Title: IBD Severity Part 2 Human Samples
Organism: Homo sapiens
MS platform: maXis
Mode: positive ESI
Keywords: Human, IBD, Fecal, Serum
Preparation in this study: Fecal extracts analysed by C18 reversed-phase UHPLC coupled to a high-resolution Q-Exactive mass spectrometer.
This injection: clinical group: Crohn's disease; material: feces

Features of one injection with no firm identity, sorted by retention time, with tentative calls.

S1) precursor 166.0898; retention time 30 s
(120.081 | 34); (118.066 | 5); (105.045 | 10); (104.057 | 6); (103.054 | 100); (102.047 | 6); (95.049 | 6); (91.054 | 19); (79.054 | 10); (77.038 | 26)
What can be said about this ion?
[M+H]+ of C9H11NO2; a weak lead is Phenylalanine, NC(Cc1ccccc1)C(=O)O or something close to it. Confidence 0.54.
Chance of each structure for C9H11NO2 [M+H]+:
  Phenylalanine, NC(Cc1ccccc1)C(=O)O (36%)
  not listed (64%)
Peaks:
  120.081 C8H10N+ (CH2O2 lost)
  118.066 C8H8N+ (CH4O2 lost)
  103.054 C8H7+ (CH5NO2 lost)
  95.049 C6H7O+ (C3H5NO lost)
  91.054 C7H7+ (C2H5NO2 lost)
  79.054 C6H7+ (C3H5NO2 lost)
  77.038 C6H5+ (C3H7NO2 lost)

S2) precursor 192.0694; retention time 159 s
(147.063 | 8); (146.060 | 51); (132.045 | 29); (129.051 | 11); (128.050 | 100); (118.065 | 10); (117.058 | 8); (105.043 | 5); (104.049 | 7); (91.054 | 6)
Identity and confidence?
Probably not a sample metabolite as such: calcium adduct ion, CaC7H12N4+. Confidence 0.59.

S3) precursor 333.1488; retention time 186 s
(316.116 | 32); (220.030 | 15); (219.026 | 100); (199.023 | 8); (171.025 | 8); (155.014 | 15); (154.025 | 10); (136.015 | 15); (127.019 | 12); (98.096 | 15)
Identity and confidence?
[M+H]+ of C15H19F3N2O3; a weak lead is Flecainide meta-O-dealkylated, O=C(NCC1CCCCN1)c1cc(O)ccc1OCC(F)(F)F or something close to it. Confidence 0.67.
Peaks:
  316.116 C15H17F3NO3+ (NH3 lost)
  219.026 C9H6F3O3+ (C6H14N2 lost)
  155.014 C7H4FO3+ (C8H16F2N2 lost)
  98.096 C6H12N+

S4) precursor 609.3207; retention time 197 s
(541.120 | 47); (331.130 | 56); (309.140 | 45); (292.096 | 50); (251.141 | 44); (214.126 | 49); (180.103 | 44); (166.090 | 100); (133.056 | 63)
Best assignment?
Tentative composition C26H46N6NaO9+. Another ion of the same compound would help confirm this. Confidence 0.50.
Peaks:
  180.103 C10H14NO2+

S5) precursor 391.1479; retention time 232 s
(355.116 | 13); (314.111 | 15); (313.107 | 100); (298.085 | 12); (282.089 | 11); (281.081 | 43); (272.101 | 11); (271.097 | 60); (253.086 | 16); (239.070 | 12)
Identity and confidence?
Likely metal adduct ion. Confidence 0.56.

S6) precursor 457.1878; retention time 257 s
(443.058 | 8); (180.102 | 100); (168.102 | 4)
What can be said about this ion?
Tentative composition C24H26N4NaO4+. Another ion of the same compound would help confirm this. Confidence 0.81.
Peaks:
  180.102 C10H14NO2+
  168.102 C9H14NO2+

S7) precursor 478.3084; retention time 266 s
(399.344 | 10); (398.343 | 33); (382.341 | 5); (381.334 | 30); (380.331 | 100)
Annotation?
C27H45NO4P+; most likely C27H44NO4P as [M+H]+. No structure assigned. Confidence 0.72.
Chance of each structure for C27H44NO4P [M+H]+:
  CC1CCC2C(C)C3C(CC4C5CC=C6CC(OP(=O)(O)O)CCC6(C)C5CCC43C)N2C1 (in silico) (10%)
  CC1CCC2C(C)C3CCC4C(CC5C4CC=C4CC(OP(=O)(O)O)CCC45C)C3CN2C1 (in silico) (4%)
  not listed (86%)
Peaks:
  398.343 C27H44NO+ (HPO3 lost)
  382.341 C27H44N+ (HO4P lost)
  380.331 C27H42N+ (H3PO4 lost)

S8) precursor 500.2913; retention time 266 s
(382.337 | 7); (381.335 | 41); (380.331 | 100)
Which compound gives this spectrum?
Tentative composition C27H44NNaO4P+. Another ion of the same compound would help confirm this.

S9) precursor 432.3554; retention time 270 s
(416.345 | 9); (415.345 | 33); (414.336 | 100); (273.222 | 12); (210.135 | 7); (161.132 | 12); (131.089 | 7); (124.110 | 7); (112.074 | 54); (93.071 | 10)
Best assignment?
[M+H]+ of C27H45NO3; a weak lead is CC1CNC2C(C)C3C(CC4C5CCC6CC(O)CCC6(C)C5CCC43C)OC2(O)C1 or something close to it. Class: Steroids and steroid derivatives. Confidence 0.51.
Chance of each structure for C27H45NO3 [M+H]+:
  CC1CNC2C(C)C3C(CC4C5CCC6CC(O)CCC6(C)C5CCC43C)OC2(O)C1 (35%)
  CC1CNC2(CC1O)OC1CC3C4CCC5CC(O)CCC5(C)C4CCC3(C)C1C2C (6%)
  Peimine, CC1CCC2N(C1)CC1C3CC4C(CC(O)C5CC(O)CCC54C)C3CCC1C2(C)O (3%)
  not listed (56%)
Peaks:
  414.336 C27H44NO2+ (H2O lost)
  273.222 C19H29O+ (C8H17NO2 lost)
  161.132 C12H17+
  124.110 C8H14N+
  112.074 C6H10NO+
  93.071 C7H9+

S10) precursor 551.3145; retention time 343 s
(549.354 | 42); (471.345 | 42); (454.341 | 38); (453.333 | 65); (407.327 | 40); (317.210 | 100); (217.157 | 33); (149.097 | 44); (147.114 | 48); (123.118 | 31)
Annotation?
Tentative composition C30H48O7P+. Confidence 0.57.
Chance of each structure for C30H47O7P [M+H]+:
  CC1(C(=O)O)CCC2(C)CCC3(C)C(=CC(=O)C4C5(C)CCC(OP(=O)(O)O)C(C)(C)C5CCC43C)C2C1 (40%)
  not listed (60%)
Peaks:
  471.345 C30H47O4+ (HPO3 lost)
  453.333 C30H45O3+ (H3PO4 lost)
  407.327 C29H43O+ (CH5O6P lost)
  317.210 C20H29O3+
  217.157 C15H21O+
  149.097 C10H13O+
  147.114 C11H15+
  123.118 C9H15+

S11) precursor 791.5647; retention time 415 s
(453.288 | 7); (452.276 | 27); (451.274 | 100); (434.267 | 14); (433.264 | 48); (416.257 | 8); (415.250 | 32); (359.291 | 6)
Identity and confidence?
The ion is C48H80KO6+. Another ion of the same compound would help confirm this. Some main peaks are unassigned, so the spectrum may be mixed.

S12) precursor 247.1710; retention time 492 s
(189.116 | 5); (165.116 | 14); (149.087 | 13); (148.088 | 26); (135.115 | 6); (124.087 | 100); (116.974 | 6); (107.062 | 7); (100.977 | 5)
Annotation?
Tentative composition C16H23O2+. Confidence 0.54.
Peaks:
  135.115 C10H15+ (C6H8O2 lost)

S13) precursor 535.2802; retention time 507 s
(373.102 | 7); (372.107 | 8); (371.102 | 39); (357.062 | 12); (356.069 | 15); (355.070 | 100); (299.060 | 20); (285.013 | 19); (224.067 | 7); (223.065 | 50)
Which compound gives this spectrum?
Likely siloxane background ion. Confidence 0.95.

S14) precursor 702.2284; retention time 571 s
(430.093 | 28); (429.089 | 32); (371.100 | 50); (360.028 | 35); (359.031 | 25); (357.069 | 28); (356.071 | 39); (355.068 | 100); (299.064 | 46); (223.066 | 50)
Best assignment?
Likely siloxane background ion. Confidence 0.95.

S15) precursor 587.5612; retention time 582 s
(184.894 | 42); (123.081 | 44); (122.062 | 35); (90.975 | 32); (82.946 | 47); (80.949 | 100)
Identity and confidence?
Likely inorganic or metal-containing ion. Confidence 0.80.

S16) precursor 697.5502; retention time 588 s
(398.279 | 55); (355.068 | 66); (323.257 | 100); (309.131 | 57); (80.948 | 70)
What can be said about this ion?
Likely inorganic or metal-containing ion. A better scan would help confirm this. Confidence 0.74.

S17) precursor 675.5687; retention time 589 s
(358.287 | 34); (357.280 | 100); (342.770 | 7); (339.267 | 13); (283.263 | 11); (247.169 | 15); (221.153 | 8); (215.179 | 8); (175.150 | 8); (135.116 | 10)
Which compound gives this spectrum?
C42H75O6+; most likely C42H74O6 as [M+H]+. No structure assigned. Confidence 0.85.
Chance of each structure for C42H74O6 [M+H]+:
  CCCCCCC(O)CCCCCCCCCCC(=O)OC1CCC2(C)C(CCC3C2CC(O)C2(C)C(C(C)CCC(=O)O)CCC32)C1 (in silico) (8%)
  CCCCCCC(O)CCCCCCCCCCC(=O)OC1CCC2(C)C(C1)CC(O)C1C2CCC2(C)C(C(C)CCC(=O)O)CCC12 (in silico) (6%)
  not listed (86%)
Peaks:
  357.280 C24H37O2+
  339.267 C24H35O+
  283.263 C18H35O2+
  247.169 C16H23O2+
  221.153 C14H21O2+
  215.179 C16H23+
  135.116 C10H15+

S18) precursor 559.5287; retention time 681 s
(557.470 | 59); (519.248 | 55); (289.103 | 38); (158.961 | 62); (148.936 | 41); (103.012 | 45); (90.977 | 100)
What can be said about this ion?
Likely inorganic or metal-containing ion. A better scan would help confirm this. Confidence 0.72.

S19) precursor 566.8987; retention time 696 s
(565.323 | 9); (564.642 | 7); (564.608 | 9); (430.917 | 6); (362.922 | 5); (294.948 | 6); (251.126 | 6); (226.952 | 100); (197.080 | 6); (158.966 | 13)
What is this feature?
Likely inorganic or metal-containing ion. A better scan would help confirm this. Confidence 0.72.

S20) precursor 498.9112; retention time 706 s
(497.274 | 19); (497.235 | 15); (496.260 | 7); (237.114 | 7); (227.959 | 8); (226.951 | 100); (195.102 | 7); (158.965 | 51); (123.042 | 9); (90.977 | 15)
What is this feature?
Likely inorganic or metal-containing ion. A better scan would help confirm this. Confidence 0.69.

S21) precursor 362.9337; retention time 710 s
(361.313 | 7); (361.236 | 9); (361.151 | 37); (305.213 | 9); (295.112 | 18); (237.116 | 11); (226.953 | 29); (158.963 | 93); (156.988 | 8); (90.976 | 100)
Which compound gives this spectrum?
Likely inorganic or metal-containing ion. Confidence 0.80.

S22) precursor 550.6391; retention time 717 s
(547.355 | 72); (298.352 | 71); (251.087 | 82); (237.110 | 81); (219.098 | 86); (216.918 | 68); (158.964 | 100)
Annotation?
Likely inorganic or metal-containing ion. A better scan would help confirm this. Confidence 0.71.

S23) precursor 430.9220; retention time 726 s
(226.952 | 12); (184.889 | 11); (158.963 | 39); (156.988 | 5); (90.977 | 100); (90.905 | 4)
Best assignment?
Likely inorganic or metal-containing ion. Confidence 0.80.

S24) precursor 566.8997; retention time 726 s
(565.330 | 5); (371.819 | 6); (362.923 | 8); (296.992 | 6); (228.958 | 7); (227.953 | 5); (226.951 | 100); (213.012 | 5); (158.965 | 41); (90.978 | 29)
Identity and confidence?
Likely inorganic or metal-containing ion. Confidence 0.80.

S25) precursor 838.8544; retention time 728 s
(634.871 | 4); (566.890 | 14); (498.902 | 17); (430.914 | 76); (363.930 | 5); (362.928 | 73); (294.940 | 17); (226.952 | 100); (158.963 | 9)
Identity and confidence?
Probably not a sample metabolite as such: salt cluster ion, C12H8O20F6Na11+. Confidence 0.89.

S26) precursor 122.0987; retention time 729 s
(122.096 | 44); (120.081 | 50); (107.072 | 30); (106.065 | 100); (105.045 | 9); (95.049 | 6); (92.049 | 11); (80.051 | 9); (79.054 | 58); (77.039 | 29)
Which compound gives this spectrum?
C8H12N+; most likely C8H11N as [M+H]+. No structure assigned. Confidence 0.88.
Chance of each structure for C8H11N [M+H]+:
  2,4,6-Trimethylpyridine, Cc1cc(C)nc(C)c1 (25%)
  2,4-Dimethylaniline, Cc1ccc(N)c(C)c1 (7%)
  N,N-Dimethylaniline, CN(C)c1ccccc1 (4%)
  not listed (64%)
Peaks:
  122.096 C8H12N+ (precursor)
  106.065 C7H8N+ (CH4 lost)
  92.049 C6H6N+ (C2H6 lost)
  80.051 C5H6N+ (C3H6 lost)
  79.054 C6H7+ (C2H5N lost)
  77.039 C6H5+ (C2H7N lost)

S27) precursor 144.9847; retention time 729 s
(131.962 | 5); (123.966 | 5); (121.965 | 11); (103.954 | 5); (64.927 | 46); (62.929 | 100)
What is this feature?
Likely inorganic or metal-containing ion. Confidence 0.80.

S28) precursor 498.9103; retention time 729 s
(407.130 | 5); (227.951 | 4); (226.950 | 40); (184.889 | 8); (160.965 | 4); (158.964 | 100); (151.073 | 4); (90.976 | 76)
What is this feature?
Probably not a sample metabolite as such: salt cluster ion, C7H3O10F6Na6+. Confidence 0.96.

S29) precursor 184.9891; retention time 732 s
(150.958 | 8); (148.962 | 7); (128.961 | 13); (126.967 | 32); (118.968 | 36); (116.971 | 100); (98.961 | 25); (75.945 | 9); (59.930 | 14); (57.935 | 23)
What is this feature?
Likely inorganic or metal-containing ion. Confidence 0.80.

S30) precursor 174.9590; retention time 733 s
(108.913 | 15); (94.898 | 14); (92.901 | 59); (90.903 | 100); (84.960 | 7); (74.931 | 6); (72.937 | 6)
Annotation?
Likely inorganic or metal-containing ion. Confidence 0.80.

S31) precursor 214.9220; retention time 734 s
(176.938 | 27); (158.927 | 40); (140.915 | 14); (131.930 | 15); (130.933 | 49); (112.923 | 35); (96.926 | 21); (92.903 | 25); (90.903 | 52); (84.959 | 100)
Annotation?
Likely inorganic or metal-containing ion. Confidence 0.80.

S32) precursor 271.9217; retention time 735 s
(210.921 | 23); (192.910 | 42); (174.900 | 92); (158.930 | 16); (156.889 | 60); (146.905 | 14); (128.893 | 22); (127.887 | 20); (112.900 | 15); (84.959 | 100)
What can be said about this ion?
Likely inorganic or metal-containing ion. Confidence 0.80.

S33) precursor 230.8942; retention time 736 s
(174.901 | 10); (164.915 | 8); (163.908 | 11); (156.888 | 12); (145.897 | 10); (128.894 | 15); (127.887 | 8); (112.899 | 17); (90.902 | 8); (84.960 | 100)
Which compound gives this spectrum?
Likely inorganic or metal-containing ion. Confidence 0.80.

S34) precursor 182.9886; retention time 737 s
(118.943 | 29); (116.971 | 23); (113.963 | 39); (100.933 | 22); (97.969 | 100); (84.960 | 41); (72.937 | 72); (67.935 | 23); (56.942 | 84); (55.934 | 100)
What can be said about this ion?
Likely inorganic or metal-containing ion. Confidence 0.80.
